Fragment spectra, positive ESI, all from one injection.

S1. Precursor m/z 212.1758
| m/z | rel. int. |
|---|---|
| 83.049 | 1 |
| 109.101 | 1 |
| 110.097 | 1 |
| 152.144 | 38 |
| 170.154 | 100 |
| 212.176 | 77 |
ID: Ion C11H22N3O+, likely [M+H]+ of C11H21N3O; structure open. Estimated probability 0.82. Observed at 5.1 min.
Peaks: 152.144: C10H18N+ (loss of CH4N2O); 170.154: C10H20NO+ (loss of CH2N2); 212.176: C11H22N3O+ (precursor)

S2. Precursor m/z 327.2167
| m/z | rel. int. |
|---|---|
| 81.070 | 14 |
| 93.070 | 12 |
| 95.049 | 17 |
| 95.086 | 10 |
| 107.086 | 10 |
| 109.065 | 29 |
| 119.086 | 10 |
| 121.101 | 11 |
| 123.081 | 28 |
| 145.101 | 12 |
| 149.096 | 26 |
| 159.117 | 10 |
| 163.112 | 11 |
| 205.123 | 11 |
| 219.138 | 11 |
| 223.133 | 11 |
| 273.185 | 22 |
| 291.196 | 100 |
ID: Ion C18H31O5+, likely [M+H]+ of C18H30O5; structure open. Estimated probability 0.84. Observed at 5.1 min.
Peaks: 81.070: C6H9+; 93.070: C7H9+; 95.049: C6H7O+; 95.086: C7H11+; 107.086: C8H11+; 109.065: C7H9O+; 119.086: C9H11+; 121.101: C9H13+; 123.081: C8H11O+; 145.101: C11H13+; 149.096: C10H13O+; 159.117: C12H15+; 163.112: C11H15O+; 223.133: C13H19O3+; 273.185: C18H25O2+ (loss of 3 H2O); 291.196: C18H27O3+ (loss of 2 H2O)

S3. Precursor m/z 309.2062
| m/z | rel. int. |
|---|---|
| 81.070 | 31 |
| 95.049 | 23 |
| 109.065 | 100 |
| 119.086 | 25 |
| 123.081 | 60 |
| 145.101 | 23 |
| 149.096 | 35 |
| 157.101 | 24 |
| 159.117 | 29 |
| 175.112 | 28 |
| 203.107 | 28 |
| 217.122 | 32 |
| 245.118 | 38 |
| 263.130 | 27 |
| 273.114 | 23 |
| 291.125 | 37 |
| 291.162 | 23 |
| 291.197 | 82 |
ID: [M+H]+ of C18H28O4; a weak lead is 16-B1-PhytoP (LMFA02030004), CCC(O)C=CC1=C(CCCCCCCC(=O)O)C(=O)CC1 or something close to it. Estimated probability 0.51. Observed at 5.1 min.
Peaks: 81.070: C6H9+; 95.049: C6H7O+; 109.065: C7H9O+; 119.086: C9H11+; 123.081: C8H11O+; 145.101: C11H13+; 149.096: C10H13O+; 157.101: C12H13+; 159.117: C12H15+; 175.112: C12H15O+

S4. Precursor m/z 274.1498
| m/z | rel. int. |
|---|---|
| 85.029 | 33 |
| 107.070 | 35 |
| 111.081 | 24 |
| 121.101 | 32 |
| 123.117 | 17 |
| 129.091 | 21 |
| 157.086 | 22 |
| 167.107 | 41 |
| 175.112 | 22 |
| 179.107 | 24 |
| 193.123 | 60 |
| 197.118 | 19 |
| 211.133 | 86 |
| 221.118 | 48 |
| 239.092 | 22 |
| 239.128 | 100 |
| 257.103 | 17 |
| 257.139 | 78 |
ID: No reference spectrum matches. No formula scored well. Fragments with one fitting formula: 107.070 C4H11O3+. Observed at 5.2 min.

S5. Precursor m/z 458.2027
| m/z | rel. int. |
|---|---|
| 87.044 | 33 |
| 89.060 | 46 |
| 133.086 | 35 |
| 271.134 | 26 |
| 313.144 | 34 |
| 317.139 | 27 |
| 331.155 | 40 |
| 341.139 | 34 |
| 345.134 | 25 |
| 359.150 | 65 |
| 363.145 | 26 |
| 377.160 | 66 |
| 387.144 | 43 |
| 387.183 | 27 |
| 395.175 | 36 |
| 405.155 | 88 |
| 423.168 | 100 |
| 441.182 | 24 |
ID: Ion C21H32NO10+, likely [M+NH4]+ of C21H28O10; structure open. Estimated probability 0.97. Observed at 5.2 min.
Peaks: 87.044: C4H7O2+; 89.060: C4H9O2+; 133.086: C6H13O3+; 313.144: C19H21O4+; 317.139: C18H21O5+; 331.155: C19H23O5+; 341.139: C20H21O5+; 345.134: C19H21O6+; 359.150: C20H23O6+ (loss of CH9NO4); 363.145: C19H23O7+ (loss of C2H9NO3); 377.160: C20H25O7+ (loss of CH7NO3); 387.144: C21H23O7+ (loss of H9NO3); 405.155: C21H25O8+ (loss of 2 H2O + NH3)

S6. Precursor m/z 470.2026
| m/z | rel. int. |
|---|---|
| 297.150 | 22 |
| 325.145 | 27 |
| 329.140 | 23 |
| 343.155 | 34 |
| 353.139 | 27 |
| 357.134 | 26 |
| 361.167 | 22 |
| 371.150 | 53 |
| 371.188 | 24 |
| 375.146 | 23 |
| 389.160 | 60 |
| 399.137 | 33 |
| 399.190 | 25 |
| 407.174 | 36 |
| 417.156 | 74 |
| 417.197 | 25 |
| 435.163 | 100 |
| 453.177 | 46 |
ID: The ion is C22H32NO10+. Estimated probability 1.00. Observed at 5.3 min.
Peaks: 325.145: C20H21O4+; 353.139: C21H21O5+; 357.134: C20H21O6+; 371.150: C21H23O6+ (loss of CH9NO4); 389.160: C21H25O7+ (loss of CH7NO3); 399.190: C19H29NO8+•; 417.156: C22H25O8+ (loss of 2 H2O + NH3); 453.177: C22H29O10+ (loss of NH3)

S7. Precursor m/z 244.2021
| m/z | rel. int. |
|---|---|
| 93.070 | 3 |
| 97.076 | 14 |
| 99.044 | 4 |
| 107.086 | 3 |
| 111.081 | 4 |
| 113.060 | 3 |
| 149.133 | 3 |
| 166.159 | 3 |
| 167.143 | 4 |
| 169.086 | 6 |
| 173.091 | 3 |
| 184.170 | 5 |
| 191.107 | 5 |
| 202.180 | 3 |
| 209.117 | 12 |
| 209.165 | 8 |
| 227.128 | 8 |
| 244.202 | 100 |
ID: [M+H]+ of C12H25N3O2; a weak lead is 11-(diaminomethylideneamino)undecanoic acid, NC(N)=NCCCCCCCCCCC(=O)O or something close to it. Estimated probability 0.51. Observed at 5.3 min.
Peaks: 93.070: C7H9+; 97.076: C5H9N2+; 99.044: C5H7O2+; 107.086: C8H11+; 111.081: C7H11O+; 113.060: C6H9O2+; 149.133: C11H17+ (loss of CH9N3O2); 166.159: C11H20N+ (loss of CH6N2O2); 167.143: C11H19O+ (loss of CH7N3O); 184.170: C11H22NO+ (loss of CH4N2O); 202.180: C11H24NO2+ (loss of CH2N2); 209.165: C12H21N2O+ (loss of H2O + NH3); 244.202: C12H26N3O2+ (precursor)
Candidates for C12H25N3O2 [M+H]+, with the chance of each: 11-(diaminomethylideneamino)undecanoic acid, NC(N)=NCCCCCCCCCCC(=O)O 0.35; none of these 0.65

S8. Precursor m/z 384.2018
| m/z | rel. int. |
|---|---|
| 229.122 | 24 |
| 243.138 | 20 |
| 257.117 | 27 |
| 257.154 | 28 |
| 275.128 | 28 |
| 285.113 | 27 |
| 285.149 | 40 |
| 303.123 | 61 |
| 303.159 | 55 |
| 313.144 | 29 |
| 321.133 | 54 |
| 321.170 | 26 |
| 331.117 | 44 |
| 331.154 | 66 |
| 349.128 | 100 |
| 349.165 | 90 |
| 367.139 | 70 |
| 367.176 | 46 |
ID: Ion C19H30NO7+, likely [M+NH4]+ of C19H26O7; structure open. Estimated probability 0.99. Observed at 5.3 min.
Peaks: 243.138: C16H19O2+; 257.117: C16H17O3+; 257.154: C17H21O2+; 275.128: C16H19O4+; 285.113: C17H17O4+ (loss of C2H13NO3); 285.149: C18H21O3+ (loss of CH9NO4); 303.123: C17H19O5+ (loss of C2H11NO2); 303.159: C18H23O4+ (loss of CH7NO3); 313.144: C19H21O4+ (loss of H9NO3); 321.133: C17H21O6+ (loss of C2H9NO); 321.170: C18H25O5+ (loss of CH5NO2); 331.154: C19H23O5+ (loss of 2 H2O + NH3); 349.165: C19H25O6+ (loss of H2O + NH3); 367.176: C19H27O7+ (loss of NH3)

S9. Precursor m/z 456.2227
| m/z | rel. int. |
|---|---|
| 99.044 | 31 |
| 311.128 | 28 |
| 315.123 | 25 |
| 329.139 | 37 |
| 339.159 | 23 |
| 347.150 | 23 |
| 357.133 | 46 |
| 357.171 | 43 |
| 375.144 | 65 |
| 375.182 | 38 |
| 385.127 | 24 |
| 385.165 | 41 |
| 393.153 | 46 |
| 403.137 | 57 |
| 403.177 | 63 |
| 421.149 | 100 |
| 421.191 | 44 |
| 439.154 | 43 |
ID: Ion C22H34NO9+, likely [M+NH4]+ of C22H30O9; structure open. Estimated probability 0.93. Observed at 5.3 min.
Peaks: 99.044: C5H7O2+; 311.128: C19H19O4+; 329.139: C19H21O5+; 339.159: C21H23O4+; 347.150: C19H23O6+; 357.133: C20H21O6+ (loss of C2H13NO3); 357.171: C21H25O5+ (loss of CH9NO4); 375.144: C20H23O7+ (loss of C2H11NO2); 375.182: C21H27O6+ (loss of CH7NO3); 385.165: C22H25O6+ (loss of H9NO3); 403.177: C22H27O7+ (loss of 2 H2O + NH3)

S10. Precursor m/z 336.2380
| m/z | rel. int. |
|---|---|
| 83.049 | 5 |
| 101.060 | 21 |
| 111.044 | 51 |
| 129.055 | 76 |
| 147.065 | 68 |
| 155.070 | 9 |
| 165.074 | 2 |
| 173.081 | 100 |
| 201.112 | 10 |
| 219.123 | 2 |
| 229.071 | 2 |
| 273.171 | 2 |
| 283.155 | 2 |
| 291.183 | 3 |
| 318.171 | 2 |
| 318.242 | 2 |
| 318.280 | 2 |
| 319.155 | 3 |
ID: Ion C16H34NO6+, likely [M+NH4]+ of C16H30O6; structure open. Estimated probability 0.89. Observed at 5.5 min.
Peaks: 83.049: C5H7O+; 101.060: C5H9O2+; 111.044: C6H7O2+; 147.065: C6H11O4+; 155.070: C8H11O3+; 173.081: C8H13O4+

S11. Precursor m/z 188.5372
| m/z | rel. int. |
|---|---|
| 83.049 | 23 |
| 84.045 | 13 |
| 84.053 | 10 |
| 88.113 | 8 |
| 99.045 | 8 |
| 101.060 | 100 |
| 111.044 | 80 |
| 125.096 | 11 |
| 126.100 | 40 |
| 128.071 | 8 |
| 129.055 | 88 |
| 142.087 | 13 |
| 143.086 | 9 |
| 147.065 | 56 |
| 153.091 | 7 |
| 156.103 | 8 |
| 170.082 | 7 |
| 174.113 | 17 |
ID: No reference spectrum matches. No formula scored well. Observed at 5.5 min.

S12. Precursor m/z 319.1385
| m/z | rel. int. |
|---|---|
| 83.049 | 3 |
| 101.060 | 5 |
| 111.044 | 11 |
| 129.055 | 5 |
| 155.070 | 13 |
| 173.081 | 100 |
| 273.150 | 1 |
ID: [M+H]+ of C14H22O8; a weak lead is 6-[2-(5-carboxypentanoyloxy)ethoxy]-6-oxohexanoic acid, O=C(O)CCCCC(=O)OCCOC(=O)CCCCC(=O)O or something close to it. Estimated probability 0.51. Observed at 5.5 min.
Peaks: 101.060: C5H9O2+; 111.044: C6H7O2+; 155.070: C8H11O3+; 173.081: C8H13O4+
Candidates for C14H22O8 [M+H]+, with the chance of each: 6-[2-(5-carboxypentanoyloxy)ethoxy]-6-oxohexanoic acid, O=C(O)CCCCC(=O)OCCOC(=O)CCCCC(=O)O 0.37; none of these 0.63

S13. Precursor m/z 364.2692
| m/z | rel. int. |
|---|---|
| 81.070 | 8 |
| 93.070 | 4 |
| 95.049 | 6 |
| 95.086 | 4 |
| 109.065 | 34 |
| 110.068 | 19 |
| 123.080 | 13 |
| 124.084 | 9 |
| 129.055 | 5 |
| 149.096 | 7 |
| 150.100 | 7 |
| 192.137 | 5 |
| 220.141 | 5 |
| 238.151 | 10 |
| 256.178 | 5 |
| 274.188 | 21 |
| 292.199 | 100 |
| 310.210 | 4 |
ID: The ion is C18H38NO6+. This scan alone may not settle the call. Some main peaks are unassigned, so the spectrum may be mixed. Observed at 5.5 min.

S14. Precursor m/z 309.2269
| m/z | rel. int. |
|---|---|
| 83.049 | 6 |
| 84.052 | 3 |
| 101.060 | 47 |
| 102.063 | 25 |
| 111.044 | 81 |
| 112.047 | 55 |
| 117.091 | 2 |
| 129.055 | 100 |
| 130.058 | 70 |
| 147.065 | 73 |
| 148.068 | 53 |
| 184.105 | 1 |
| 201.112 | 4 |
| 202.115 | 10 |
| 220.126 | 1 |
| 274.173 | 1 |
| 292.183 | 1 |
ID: Best ion formula, uncertain: C15H33O6+. Estimated probability 0.64. Observed at 5.5 min.
Peaks: 83.049: C5H7O+; 101.060: C5H9O2+; 111.044: C6H7O2+; 147.065: C6H11O4+

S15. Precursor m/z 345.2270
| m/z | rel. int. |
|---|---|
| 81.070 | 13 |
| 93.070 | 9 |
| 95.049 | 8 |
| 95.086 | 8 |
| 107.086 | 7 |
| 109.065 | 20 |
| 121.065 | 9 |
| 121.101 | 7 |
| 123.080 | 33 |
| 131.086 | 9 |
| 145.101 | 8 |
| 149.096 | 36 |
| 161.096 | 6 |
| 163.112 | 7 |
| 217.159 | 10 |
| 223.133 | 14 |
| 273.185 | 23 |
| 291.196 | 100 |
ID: [M+H]+ of C18H32O6; a weak lead is delta14-9-PhytoF, CCC(O)C=CC(O)C1CC(O)C(CCCCCCCC(=O)O)O1 or something close to it. Estimated probability 0.50. Observed at 5.5 min.
Peaks: 81.070: C6H9+; 93.070: C7H9+; 95.049: C6H7O+; 95.086: C7H11+; 107.086: C8H11+; 109.065: C7H9O+; 121.065: C8H9O+; 121.101: C9H13+; 123.080: C8H11O+; 131.086: C10H11+; 145.101: C11H13+; 149.096: C10H13O+; 161.096: C11H13O+; 163.112: C11H15O+; 217.159: C15H21O+; 273.185: C18H25O2+ (loss of H8O4); 291.196: C18H27O3+ (loss of 3 H2O)
Candidates for C18H32O6 [M+H]+, with the chance of each: delta14-9-PhytoF, CCC(O)C=CC(O)C1CC(O)C(CCCCCCCC(=O)O)O1 0.08; FA 18:2+4O, CCC(O)C1CC(O)C(C=CC(O)CCCCCCCC(=O)O)O1 0.05; delta14-10-PhytoF, CCC(O)C=CC1OC(C(O)CCCCCCCC(=O)O)CC1O 0.04; none of these 0.83

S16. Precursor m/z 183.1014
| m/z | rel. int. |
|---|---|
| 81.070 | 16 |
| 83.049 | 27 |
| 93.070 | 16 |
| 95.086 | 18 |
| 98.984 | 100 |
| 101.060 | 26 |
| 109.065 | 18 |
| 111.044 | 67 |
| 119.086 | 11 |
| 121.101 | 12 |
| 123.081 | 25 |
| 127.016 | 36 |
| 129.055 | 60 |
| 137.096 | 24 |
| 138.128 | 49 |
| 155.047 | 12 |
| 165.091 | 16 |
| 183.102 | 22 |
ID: The ion is C10H15O3+. Estimated probability 0.99. Observed at 5.6 min.
Peaks: 81.070: C6H9+; 83.049: C5H7O+; 93.070: C7H9+ (loss of C3H6O3); 95.086: C7H11+ (loss of C3H4O3); 101.060: C5H9O2+ (loss of C5H6O); 109.065: C7H9O+ (loss of C3H6O2); 111.044: C6H7O2+ (loss of C4H8O); 119.086: C9H11+ (loss of CH2O2 + H2O); 121.101: C9H13+ (loss of CH2O3); 123.081: C8H11O+ (loss of C2H4O2); 137.096: C9H13O+ (loss of CH2O2); 165.091: C10H13O2+ (loss of H2O); 183.102: C10H15O3+ (precursor)

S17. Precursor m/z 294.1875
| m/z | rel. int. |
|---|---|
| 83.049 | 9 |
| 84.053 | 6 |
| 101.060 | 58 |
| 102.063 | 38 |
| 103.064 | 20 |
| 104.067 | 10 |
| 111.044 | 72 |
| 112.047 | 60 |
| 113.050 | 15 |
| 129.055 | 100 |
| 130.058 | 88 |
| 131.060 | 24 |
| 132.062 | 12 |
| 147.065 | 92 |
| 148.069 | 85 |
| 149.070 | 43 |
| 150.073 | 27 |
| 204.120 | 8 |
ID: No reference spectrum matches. No formula scored well. Fragments with one fitting formula: 83.049 C5H7O+. Observed at 5.6 min.

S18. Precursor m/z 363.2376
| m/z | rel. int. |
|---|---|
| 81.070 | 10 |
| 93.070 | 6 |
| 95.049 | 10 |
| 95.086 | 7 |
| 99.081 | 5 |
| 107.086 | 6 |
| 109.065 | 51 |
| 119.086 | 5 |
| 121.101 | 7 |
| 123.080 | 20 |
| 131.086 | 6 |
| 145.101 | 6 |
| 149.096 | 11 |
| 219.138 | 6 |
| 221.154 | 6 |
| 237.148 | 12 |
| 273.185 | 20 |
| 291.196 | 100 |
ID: Ion C18H35O7+, likely [M+H]+ of C18H34O7; structure open. Estimated probability 0.83. Observed at 5.6 min.
Peaks: 81.070: C6H9+; 93.070: C7H9+; 95.049: C6H7O+; 95.086: C7H11+; 99.081: C6H11O+; 107.086: C8H11+; 109.065: C7H9O+; 119.086: C9H11+; 121.101: C9H13+; 123.080: C8H11O+; 131.086: C10H11+; 145.101: C11H13+; 149.096: C10H13O+; 273.185: C18H25O2+ (loss of H10O5); 291.196: C18H27O3+ (loss of H8O4)

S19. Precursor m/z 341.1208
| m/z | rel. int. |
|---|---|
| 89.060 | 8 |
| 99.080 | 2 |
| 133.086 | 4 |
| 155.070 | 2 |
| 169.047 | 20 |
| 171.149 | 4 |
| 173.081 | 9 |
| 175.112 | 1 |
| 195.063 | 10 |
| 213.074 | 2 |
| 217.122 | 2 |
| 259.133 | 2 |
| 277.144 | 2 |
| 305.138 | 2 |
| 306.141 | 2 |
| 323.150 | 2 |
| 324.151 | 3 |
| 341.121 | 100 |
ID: [M+Na]+ of C14H22O8; a weak lead is 6-[2-(5-carboxypentanoyloxy)ethoxy]-6-oxohexanoic acid, O=C(O)CCCCC(=O)OCCOC(=O)CCCCC(=O)O or something close to it. Estimated probability 0.51. Observed at 5.6 min.
Peaks: 89.060: C4H9O2+; 99.080: C6H11O+; 133.086: C6H13O3+; 155.070: C8H11O3+; 169.047: C6H10NaO4+; 173.081: C8H13O4+; 175.112: C12H15O+; 195.063: C8H12NaO4+; 213.074: C8H14NaO5+; 341.121: C14H22NaO8+ (precursor)
Candidates for C14H22O8 [M+Na]+, with the chance of each: 6-[2-(5-carboxypentanoyloxy)ethoxy]-6-oxohexanoic acid, O=C(O)CCCCC(=O)OCCOC(=O)CCCCC(=O)O 0.27; none of these 0.73

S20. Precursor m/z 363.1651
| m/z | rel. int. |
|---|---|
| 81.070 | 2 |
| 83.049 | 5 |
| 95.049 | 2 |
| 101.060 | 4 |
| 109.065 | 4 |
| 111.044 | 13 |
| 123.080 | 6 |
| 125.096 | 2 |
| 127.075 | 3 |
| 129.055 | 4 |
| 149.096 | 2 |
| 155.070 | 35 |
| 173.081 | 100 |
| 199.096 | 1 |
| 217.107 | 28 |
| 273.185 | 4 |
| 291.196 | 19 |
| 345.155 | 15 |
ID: [M+H]+ of C16H26O9; best candidate, uncertain: O=C(O)CCCCC(=O)OCCOCCOC(=O)CCCCC(=O)O. Likely class: Carboxylic acids and derivatives. Estimated probability 0.54. Observed at 5.7 min.
Peaks: 83.049: C5H7O+; 101.060: C5H9O2+; 111.044: C6H7O2+; 123.080: C8H11O+; 155.070: C8H11O3+; 173.081: C8H13O4+; 217.107: C10H17O5+; 345.155: C16H25O8+ (loss of H2O)
Candidates for C16H26O9 [M+H]+, with the chance of each: O=C(O)CCCCC(=O)OCCOCCOC(=O)CCCCC(=O)O 0.54; none of these 0.46

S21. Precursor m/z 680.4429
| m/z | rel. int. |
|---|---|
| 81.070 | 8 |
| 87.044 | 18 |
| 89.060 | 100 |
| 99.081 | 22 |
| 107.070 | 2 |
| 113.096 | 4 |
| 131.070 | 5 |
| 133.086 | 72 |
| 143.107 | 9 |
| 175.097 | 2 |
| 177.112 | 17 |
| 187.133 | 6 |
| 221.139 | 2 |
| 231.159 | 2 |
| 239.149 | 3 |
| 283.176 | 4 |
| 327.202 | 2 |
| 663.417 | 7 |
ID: [M+NH4]+ of C30H62O15; a weak lead is OCCOCCOCCOCCOCCOCCOCCCCOCCOCCOCCOCCOCCOCCOCCO or something close to it. Likely class: Organooxygen compounds. Estimated probability 0.52. Observed at 5.7 min.
Peaks: 81.070: C6H9+; 87.044: C4H7O2+; 89.060: C4H9O2+; 99.081: C6H11O+; 131.070: C6H11O3+; 133.086: C6H13O3+; 143.107: C8H15O2+; 177.112: C8H17O4+; 187.133: C10H19O3+; 663.417: C30H63O15+ (loss of NH3)
Candidates for C30H62O15 [M+NH4]+, with the chance of each: CCOCCOCCOCCOCCOCCOCCOCCOCCOCCOCCOCCOCCOCCOCCO 0.30; OCCOCCOCCOCCOCCOCCOCCCCOCCOCCOCCOCCOCCOCCOCCO 0.17; none of these 0.53

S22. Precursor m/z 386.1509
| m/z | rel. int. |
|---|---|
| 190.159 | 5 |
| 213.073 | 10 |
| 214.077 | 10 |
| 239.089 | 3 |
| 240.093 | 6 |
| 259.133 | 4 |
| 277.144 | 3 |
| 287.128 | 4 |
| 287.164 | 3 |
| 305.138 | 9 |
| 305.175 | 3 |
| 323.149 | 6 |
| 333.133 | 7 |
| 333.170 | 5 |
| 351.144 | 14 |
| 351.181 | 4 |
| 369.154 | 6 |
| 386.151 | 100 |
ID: Best ion formula, uncertain: C16H26NaO9+. What was isolated is the M+1 isotope of that ion. Observed at 5.7 min.

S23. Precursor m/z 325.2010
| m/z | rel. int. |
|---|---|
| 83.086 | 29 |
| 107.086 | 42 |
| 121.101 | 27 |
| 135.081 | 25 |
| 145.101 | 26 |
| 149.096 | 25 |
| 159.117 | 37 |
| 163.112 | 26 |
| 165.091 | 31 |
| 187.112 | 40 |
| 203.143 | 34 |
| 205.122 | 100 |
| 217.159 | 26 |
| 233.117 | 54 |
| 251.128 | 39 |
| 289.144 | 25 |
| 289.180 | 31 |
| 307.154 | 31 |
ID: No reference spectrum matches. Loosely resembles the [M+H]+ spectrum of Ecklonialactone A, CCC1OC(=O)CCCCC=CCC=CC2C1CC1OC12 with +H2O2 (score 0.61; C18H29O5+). Tentative formulas, best first: C18H29O5+ (score 0.87, explains 79%). Assuming C18H29O5+: fragments: 289.180 C18H25O3+, 251.128 C14H19O4+, 217.159 C15H21O+, 205.122 C13H17O2+, 203.143 C14H19O+, 165.091 C10H13O2+, 163.112 C11H15O+, 159.117 C12H15+, 149.096 C10H13O+, 145.101 C11H13+, 135.081 C9H11O+, 121.101 C9H13+, 107.086 C8H11+, 83.086 C6H11+. Mass differences fit 2 H2O to 289.180. Observed at 5.7 min.

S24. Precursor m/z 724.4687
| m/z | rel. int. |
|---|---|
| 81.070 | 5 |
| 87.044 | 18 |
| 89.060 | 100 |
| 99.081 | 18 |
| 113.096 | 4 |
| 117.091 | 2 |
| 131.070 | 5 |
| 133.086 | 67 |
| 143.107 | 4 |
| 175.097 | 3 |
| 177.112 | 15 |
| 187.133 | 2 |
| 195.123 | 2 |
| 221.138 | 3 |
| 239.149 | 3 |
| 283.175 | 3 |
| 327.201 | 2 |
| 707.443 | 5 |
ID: Best ion formula, uncertain: C32H70NO16+. Estimated probability 0.59. Observed at 5.8 min.
Peaks: 81.070: C6H9+; 87.044: C4H7O2+; 89.060: C4H9O2+; 99.081: C6H11O+; 131.070: C6H11O3+; 133.086: C6H13O3+; 143.107: C8H15O2+; 177.112: C8H17O4+; 707.443: C32H67O16+ (loss of NH3)
Candidates for C32H66O16 [M+NH4]+, with the chance of each: OCCOCCOCCOCCOCCOCCOCCOCCCCOCCOCCOCCOCCOCCOCCOCCO (in silico) 0.11; CCOCCOCCOCCOCCOCCOCCOCCOCCOCCOCCOCCOCCOCCOCCOCCO 0.04; none of these 0.85

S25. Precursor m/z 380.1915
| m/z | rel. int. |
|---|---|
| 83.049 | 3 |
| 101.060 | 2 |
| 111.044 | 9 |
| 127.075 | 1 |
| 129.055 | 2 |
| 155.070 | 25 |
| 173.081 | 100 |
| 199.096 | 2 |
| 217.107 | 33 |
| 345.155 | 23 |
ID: Likely O=C(O)CCCCC(=O)OCCOCCOC(=O)CCCCC(=O)O (C16H26O9, [M+NH4]+). Likely class: Carboxylic acids and derivatives. Estimated probability 0.79. Observed at 5.8 min.
Peaks: 111.044: C6H7O2+; 155.070: C8H11O3+; 173.081: C8H13O4+; 217.107: C10H17O5+; 345.155: C16H25O8+ (loss of H2O + NH3)
Candidates for C16H26O9 [M+NH4]+, with the chance of each: O=C(O)CCCCC(=O)OCCOCCOC(=O)CCCCC(=O)O 0.79; none of these 0.21

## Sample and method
Source given for the study: environmental samples
Acquired on: Q Exactive
Study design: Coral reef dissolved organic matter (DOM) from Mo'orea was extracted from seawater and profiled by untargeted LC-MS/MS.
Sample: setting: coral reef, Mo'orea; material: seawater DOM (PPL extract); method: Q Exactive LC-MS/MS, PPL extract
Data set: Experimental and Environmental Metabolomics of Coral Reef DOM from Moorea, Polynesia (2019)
